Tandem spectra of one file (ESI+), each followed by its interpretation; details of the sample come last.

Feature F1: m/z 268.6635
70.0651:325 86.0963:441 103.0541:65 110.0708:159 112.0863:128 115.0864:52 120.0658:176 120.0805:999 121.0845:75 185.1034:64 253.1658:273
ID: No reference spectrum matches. No confident formula. tR 164 s.

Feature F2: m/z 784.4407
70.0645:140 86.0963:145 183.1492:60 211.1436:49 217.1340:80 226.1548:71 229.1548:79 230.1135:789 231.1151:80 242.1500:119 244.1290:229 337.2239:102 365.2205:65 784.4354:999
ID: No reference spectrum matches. No confident formula. By mass alone: 86.0963 C5H12N+, 70.0645 C4H8N+. tR 310 s.

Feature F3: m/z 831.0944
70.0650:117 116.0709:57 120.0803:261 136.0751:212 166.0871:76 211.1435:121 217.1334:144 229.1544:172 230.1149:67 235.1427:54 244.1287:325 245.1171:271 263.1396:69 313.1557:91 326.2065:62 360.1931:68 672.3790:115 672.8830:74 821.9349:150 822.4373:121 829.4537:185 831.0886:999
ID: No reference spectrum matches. No confident formula. By mass alone: 120.0803 C8H10N+, 116.0709 C5H10NO2+, 70.0650 C4H8N+. tR 405 s.

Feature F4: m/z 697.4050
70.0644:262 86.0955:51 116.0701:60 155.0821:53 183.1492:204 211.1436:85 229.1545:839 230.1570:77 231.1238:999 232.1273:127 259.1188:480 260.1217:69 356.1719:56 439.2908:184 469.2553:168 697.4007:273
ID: Tentative composition C35H53N8O7+. tR 454 s.

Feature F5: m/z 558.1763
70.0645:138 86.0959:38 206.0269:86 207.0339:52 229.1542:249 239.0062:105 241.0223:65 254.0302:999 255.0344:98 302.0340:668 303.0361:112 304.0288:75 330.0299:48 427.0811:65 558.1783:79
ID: Ion C24H36N3O6S3+, likely [M+H]+ of C24H35N3O6S3; structure open. tR 517 s.

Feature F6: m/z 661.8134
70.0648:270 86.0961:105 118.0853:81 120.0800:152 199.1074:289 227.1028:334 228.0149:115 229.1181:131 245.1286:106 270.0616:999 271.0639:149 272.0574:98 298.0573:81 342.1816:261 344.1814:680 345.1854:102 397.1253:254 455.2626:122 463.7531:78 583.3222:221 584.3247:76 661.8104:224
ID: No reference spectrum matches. No confident formula. By mass alone: 120.0800 C8H10N+, 118.0853 C5H12NO2+, 86.0961 C5H12N+, 70.0648 C4H8N+. tR 569 s.

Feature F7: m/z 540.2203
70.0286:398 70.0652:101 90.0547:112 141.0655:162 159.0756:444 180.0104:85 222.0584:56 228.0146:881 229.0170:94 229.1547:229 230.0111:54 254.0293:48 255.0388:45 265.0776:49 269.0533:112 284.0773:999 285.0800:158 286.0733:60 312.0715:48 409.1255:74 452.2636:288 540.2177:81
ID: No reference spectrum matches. Tentative formulas, best first: C25H38N3O6S2+ (score 0.13, explains 94%). By mass alone: 159.0756 C6H11N2O3+, 141.0655 C6H9N2O2+, 90.0547 C3H8NO2+, 70.0652 C4H8N+, 70.0286 C3H4NO+. tR 571 s.

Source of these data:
Sample origin: Burkholderia
Acquired on: impact
Preparation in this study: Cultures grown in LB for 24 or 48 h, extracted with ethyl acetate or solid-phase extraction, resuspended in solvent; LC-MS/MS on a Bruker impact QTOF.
Medium: LB
Strain: Burkholderia cenocepacia C5424
Time: 48 h
Extract: solid-phase extraction
Title: Burkholderia trimethoprim LB
MassIVE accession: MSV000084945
